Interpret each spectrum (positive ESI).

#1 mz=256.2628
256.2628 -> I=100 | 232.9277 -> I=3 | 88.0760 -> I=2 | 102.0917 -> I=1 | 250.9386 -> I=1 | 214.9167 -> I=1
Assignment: Ion C16H34NO+, likely [M+H]+ of C16H33NO; structure open. Eluted at 176 s. Collision energy 25.

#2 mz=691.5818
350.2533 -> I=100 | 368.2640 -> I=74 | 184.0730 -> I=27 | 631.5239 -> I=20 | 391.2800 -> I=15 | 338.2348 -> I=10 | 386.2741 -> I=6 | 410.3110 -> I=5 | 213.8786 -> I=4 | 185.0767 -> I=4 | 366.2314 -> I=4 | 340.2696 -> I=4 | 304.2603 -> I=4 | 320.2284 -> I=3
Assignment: Ranked ion formulas (unconfirmed): C38H79N2O8+, score 0.32. Eluted at 177 s. Collision energy 25.

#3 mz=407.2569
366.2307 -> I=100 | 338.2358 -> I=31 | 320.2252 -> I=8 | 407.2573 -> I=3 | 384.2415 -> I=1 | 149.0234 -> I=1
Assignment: Ranked ion formulas (unconfirmed): C19H39N2O5S+, score 0.35. Eluted at 177 s. Collision energy 25.

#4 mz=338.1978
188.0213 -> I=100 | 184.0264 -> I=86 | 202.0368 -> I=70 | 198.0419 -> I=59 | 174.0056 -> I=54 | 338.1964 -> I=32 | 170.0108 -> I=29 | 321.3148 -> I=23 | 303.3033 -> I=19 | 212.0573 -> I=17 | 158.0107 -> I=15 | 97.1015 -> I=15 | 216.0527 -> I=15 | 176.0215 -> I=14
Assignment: Small ions: 97.1015 C7H13+. Eluted at 178 s. Collision energy 25.

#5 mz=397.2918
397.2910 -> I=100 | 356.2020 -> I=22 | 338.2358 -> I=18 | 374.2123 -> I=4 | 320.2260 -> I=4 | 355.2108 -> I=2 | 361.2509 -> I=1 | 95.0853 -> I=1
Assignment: The ion is C21H42NaO5+. Another ion of the same compound would help confirm this. Eluted at 178 s. Collision energy 25.

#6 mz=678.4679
184.0729 -> I=100 <C5H15NO4P+> | 678.4704 -> I=9 <C35H69NO9P+ (precursor)> | 86.0968 -> I=2 | 356.2018 -> I=2 | 125.0000 -> I=1
Assignment: Ion C35H69NO9P+, likely [M]+ of C35H69NO9P; structure open. Confidence 0.79. Eluted at 178 s. Collision energy 25.

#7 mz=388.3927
388.3925 -> I=100 <C27H50N+ (precursor)> | 296.3305 -> I=8 <C20H42N+ loss of C7H8> | 91.0545 -> I=5 <C7H7+>
Assignment: [M]+ of C27H50N: N-Benzyldimethylstearyl ammonium, CCCCCCCCCCCCCCCCCC[N+](C)(C)Cc1ccccc1, or an isomer much like it. Class: Benzene and substituted derivatives. Confidence 0.97. Eluted at 178 s. Collision energy 25.
Candidates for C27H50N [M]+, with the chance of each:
- N-Benzyldimethylstearyl ammonium, CCCCCCCCCCCCCCCCCC[N+](C)(C)Cc1ccccc1: 97%
- other: 3%

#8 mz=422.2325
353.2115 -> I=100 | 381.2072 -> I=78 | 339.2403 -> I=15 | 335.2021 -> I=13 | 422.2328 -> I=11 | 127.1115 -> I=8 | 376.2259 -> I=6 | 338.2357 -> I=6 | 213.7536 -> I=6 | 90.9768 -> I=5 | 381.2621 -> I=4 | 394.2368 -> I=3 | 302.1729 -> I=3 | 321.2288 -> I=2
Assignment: Ranked ion formulas (unconfirmed): C21H37NNaO4S+, score 0.09. Small ions: 127.1115 C8H15O+. Eluted at 179 s. Collision energy 25.

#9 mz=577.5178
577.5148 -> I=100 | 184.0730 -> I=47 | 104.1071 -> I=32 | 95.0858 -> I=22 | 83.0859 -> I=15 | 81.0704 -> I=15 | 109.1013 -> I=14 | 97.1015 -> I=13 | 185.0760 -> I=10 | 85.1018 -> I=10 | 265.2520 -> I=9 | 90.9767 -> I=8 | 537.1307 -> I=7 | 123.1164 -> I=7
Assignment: Small ions: 109.1013 C8H13+, 104.1071 C5H14NO+, 97.1015 C7H13+, 95.0858 C7H11+, 83.0859 C6H11+, 81.0704 C6H9+. Commonly read as 104.1071 (choline), though other structures fit. Eluted at 180 s. Collision energy 25.

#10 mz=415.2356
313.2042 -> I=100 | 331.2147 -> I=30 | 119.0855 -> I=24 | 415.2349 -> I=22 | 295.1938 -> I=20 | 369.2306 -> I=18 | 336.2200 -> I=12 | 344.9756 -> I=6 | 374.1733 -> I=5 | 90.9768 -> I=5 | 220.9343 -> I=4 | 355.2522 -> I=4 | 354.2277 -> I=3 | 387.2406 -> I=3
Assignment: Neutral losses: CH2O2 to 369.2306. Small ions: 119.0855 C9H11+. Eluted at 180 s. Collision energy 25.

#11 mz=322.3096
322.3107 -> I=100 <C21H40NO+ (precursor)> | 299.0603 -> I=13 | 156.1379 -> I=6 <C9H18NO+> | 83.0857 -> I=5 <C6H11+> | 170.1528 -> I=5 | 86.0603 -> I=5 <C4H8NO+> | 95.0858 -> I=4 <C7H11+> | 184.1691 -> I=4 <C11H22NO+> | 245.2266 -> I=4 <C18H29+ loss of C3H11NO> | 142.1224 -> I=4 <C8H16NO+> | 97.1013 -> I=4 <C7H13+> | 301.2524 -> I=4 | 109.1013 -> I=4 <C8H13+> | 240.2313 -> I=3
Assignment: Best ion formula, uncertain: C21H40NO+. Confidence 0.70. Eluted at 181 s. Collision energy 25.
Candidates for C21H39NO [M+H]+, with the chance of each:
- N-propan-2-yloctadeca-9,12-dienamide, CCCCCC=CCC=CCCCCCCCC(=O)NC(C)C: 6%
- N-propyloctadeca-9,12-dienamide, CCCCCC=CCC=CCCCCCCCC(=O)NCCC: 4%
- other: 90%

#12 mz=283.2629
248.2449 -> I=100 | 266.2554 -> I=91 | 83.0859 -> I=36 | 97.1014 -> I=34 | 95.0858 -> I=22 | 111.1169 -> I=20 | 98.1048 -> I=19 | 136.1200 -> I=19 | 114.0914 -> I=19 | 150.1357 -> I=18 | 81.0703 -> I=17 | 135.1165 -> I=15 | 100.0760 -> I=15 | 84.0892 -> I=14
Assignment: Best ion formula, uncertain: C18H35O2+. Another ion of the same compound would help confirm this. The spectrum may be mixed. Eluted at 182 s. Collision energy 25.

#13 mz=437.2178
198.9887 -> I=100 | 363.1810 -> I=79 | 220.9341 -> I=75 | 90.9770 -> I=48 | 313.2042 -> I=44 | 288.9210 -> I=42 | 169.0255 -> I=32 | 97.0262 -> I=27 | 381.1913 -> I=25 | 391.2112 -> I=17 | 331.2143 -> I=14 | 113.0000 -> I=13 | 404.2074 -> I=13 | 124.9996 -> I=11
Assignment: Not annotated. Eluted at 183 s. Collision energy 25.

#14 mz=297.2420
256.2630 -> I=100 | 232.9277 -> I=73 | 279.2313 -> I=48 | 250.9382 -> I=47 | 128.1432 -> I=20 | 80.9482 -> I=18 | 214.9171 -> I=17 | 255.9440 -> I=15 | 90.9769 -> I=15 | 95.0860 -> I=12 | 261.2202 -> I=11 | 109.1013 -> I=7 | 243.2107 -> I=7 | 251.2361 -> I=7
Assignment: Best ion formula, uncertain: C18H33O3+. Another ion of the same compound would help confirm this. Some main peaks are unassigned, so the spectrum may be mixed. The spectrum may be mixed. Eluted at 183 s. Collision energy 25.

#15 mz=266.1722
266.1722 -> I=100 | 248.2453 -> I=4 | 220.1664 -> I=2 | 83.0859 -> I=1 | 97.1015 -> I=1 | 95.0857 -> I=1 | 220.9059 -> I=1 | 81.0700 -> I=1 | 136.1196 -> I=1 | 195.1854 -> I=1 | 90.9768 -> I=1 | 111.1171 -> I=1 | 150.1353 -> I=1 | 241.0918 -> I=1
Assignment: Best ion formula, uncertain: C13H25NNaO3+. This scan alone may not settle the call. Eluted at 184 s. Collision energy 25.

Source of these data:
Source: Homo sapiens
Mass spectrometer: ABI Sciex 6600 TripleTOF
This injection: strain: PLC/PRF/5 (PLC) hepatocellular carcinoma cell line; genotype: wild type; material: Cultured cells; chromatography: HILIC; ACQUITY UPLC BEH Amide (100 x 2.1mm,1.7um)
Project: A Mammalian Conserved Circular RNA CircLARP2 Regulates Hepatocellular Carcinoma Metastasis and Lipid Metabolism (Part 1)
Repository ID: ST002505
